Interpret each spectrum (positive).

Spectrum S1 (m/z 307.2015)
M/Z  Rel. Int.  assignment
307.202  98  C17H27N2O3+ (precursor)
270.892  66
247.180  137  C15H23N2O+ (loss of C2H4O2)
224.181  68
182.117  1000  C10H16NO2+
126.091  81  C7H12NO+
122.096  314  C8H12N+
100.007  61
90.989  55
86.097  79  C5H12N+
55.054  54  C4H7+
Best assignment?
C17H27N2O3+; most likely C17H26N2O3 as [M+H]+. No structure assigned. (p = 0.77). Retention 2.6 min.

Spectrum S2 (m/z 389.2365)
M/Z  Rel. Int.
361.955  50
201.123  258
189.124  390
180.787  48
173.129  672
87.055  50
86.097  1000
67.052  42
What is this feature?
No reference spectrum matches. No formula scored well. Small ions: 173.129 C8H17N2O2+, 86.097 C5H12N+. Retention 2.6 min.

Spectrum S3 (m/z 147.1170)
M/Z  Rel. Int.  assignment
147.117  1000  C11H15+ (precursor)
145.101  32
130.050  23
130.029  60
128.951  84
128.049  27
124.015  82
123.964  166
119.085  703  C9H11+ (loss of C2H4)
105.070  475  C8H9+ (loss of C3H6)
97.008  24
91.054  134  C7H7+ (loss of C4H8)
88.968  30
84.081  29
84.045  100
64.928  31
55.055  22
Identity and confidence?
Ion formula probably C11H15+. A better scan would help confirm this. (p = 0.87). Retention 2.6 min.

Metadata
Organism or sample type: Rattus
Acquired on: Q Exactive
Preparation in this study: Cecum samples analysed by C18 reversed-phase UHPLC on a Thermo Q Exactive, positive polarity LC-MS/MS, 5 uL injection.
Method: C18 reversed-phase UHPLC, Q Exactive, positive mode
Material: cecum
Title: SEED - Rat Cecum
MassIVE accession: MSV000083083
